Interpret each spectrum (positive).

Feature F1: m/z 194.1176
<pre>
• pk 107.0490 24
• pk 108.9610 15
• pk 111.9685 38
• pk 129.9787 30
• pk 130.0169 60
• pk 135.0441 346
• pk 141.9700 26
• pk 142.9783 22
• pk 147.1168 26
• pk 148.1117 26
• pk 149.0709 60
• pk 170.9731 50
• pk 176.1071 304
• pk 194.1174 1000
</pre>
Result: C11H16NO2+; most likely C11H15NO2 as [M+H]+. No structure assigned. A better scan would help confirm this. Elutes at 135 s.
Assigned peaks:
194.1174: C11H16NO2+ precursor
176.1071: C11H14NO+
148.1117: C10H14N+
135.0441: C8H7O2+
107.0490: C7H7O+

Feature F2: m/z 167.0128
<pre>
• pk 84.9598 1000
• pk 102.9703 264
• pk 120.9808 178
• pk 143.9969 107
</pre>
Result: Likely inorganic or metal-containing ion. Elutes at 140 s.

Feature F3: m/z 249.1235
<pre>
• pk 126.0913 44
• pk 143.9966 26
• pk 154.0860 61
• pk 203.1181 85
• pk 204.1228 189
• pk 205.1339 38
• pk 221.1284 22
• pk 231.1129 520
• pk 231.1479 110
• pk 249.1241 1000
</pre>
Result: Ion formula probably C13H17N2O3+. Elutes at 143 s.
Assigned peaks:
249.1241: C13H17N2O3+ precursor
231.1129: C13H15N2O2+
221.1284: C12H17N2O2+
205.1339: C12H17N2O+
203.1181: C12H15N2O+
154.0860: C8H12NO2+
126.0913: C7H12NO+

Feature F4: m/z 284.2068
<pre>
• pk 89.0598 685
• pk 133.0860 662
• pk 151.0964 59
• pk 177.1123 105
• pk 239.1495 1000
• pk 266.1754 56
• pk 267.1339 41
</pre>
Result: Tentatively 3,6,9,12,15-Pentaoxaheptadecan-1-ol, CCOCCOCCOCCOCCOCCO (C12H26O6, [M+NH4]+). Likely class: Organooxygen compounds. Elutes at 144 s.
Possible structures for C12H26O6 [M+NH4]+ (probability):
0.54 3,6,9,12,15-Pentaoxaheptadecan-1-ol, CCOCCOCCOCCOCCOCCO
0.46 other
Assigned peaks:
239.1495: C10H23O6+
151.0964: C6H15O4+
133.0860: C6H13O3+
89.0598: C4H9O2+

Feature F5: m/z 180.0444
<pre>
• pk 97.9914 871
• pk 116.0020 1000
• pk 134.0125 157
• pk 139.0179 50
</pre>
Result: Probably not a sample metabolite as such: calcium adduct ion, CaC6H10N3O+. Elutes at 164 s.

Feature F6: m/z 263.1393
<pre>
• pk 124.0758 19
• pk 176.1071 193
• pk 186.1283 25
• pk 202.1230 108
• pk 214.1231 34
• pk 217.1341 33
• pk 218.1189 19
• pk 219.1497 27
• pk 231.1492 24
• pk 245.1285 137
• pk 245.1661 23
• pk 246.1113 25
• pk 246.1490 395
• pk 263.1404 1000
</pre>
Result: Composition C14H19N2O3+; not identified further. Elutes at 166 s.
Assigned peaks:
263.1404: C14H19N2O3+ precursor
245.1285: C14H17N2O2+
219.1497: C13H19N2O+
217.1341: C13H17N2O+
202.1230: C13H16NO+
186.1283: C13H16N+
176.1071: C11H14NO+
124.0758: C7H10NO+

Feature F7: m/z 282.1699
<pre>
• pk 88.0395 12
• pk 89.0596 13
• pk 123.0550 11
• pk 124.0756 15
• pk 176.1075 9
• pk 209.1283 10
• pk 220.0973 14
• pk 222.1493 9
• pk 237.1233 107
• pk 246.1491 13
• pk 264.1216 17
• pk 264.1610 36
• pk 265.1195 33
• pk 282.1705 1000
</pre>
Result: Ion formula probably C15H24NO4+. Elutes at 168 s.

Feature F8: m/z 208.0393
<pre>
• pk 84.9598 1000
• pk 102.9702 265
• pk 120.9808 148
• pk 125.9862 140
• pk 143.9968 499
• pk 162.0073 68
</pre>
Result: Probably not a sample metabolite as such: calcium adduct ion, CaC7H10N3O2+. Elutes at 169 s.

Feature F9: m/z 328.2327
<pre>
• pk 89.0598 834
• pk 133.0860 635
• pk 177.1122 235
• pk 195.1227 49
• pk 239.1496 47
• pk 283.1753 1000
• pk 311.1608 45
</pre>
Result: Tentatively CCOCCOCCOCCOCCOCCOCCO (C14H30O7, [M+NH4]+). Likely class: Organooxygen compounds. Elutes at 176 s.
Possible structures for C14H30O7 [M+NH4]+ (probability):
0.63 CCOCCOCCOCCOCCOCCOCCO
0.37 other
Assigned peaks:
283.1753: C12H27O7+
239.1496: C10H23O6+
195.1227: C8H19O5+
177.1122: C8H17O4+
133.0860: C6H13O3+
89.0598: C4H9O2+

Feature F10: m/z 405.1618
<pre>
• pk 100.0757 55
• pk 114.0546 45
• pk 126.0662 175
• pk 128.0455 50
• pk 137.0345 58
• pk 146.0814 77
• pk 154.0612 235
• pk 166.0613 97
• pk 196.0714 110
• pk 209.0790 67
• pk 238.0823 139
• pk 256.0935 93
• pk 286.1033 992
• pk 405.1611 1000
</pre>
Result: Fragments with one fitting formula: 154.0612 C6H8N3O2+, 146.0814 C6H12NO3+, 126.0662 C5H8N3O+, 100.0757 C5H10NO+. Ranked ion formulas (unconfirmed): C15H25N4O9+, score 0.38. Elutes at 182 s.

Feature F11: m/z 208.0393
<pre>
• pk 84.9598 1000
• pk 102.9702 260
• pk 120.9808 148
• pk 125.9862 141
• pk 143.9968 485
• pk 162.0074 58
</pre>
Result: Probably not a sample metabolite as such: calcium adduct ion, CaC7H10N3O2+. Elutes at 195 s.

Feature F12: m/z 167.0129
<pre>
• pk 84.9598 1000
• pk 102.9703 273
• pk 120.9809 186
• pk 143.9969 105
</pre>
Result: Likely inorganic or metal-containing ion. Elutes at 200 s.

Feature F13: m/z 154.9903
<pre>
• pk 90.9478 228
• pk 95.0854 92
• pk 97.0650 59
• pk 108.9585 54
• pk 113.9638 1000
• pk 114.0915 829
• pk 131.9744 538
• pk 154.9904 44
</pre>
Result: Probably not a sample metabolite as such: iron adduct ion, FeC4H7N2O+. Elutes at 201 s.

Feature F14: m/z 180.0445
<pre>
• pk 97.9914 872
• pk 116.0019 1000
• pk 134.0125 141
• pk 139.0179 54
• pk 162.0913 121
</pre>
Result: Probably not a sample metabolite as such: calcium adduct ion, CaC6H10N3O+. Elutes at 205 s.

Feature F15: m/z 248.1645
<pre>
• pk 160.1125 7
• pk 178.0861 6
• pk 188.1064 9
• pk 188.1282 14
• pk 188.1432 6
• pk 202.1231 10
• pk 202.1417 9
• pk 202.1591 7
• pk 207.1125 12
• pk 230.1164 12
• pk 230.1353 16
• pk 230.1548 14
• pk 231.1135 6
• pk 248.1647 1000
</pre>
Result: Ion formula probably C15H22NO2+. Elutes at 219 s.

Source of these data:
Source given for the study: environmental samples
Instrument: Q Exactive
Study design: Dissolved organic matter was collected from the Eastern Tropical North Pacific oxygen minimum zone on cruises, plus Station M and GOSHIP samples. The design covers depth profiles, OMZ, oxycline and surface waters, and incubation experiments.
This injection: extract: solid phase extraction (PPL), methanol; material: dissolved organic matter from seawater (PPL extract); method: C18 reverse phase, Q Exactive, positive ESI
Dataset: Lab ETNP 2017 and 2018
Repository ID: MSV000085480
